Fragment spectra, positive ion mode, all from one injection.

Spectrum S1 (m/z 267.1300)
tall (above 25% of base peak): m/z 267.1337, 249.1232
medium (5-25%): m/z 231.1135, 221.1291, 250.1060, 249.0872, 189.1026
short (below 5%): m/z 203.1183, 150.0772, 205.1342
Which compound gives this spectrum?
Reads as calcium adduct ion (CaC10H27O3S+). Retention 2.2 min.

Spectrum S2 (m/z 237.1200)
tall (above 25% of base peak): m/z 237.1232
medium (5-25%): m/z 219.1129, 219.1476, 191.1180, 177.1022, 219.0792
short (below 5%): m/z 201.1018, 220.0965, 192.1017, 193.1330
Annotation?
No confident match or formula. Retention 2.2 min.

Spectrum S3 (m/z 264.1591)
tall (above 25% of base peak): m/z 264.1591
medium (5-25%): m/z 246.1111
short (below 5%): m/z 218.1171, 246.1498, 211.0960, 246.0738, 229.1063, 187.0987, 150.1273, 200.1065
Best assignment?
C15H22NO3+; most likely C15H21NO3 as [M+H]+. No structure assigned. Retention 2.3 min.
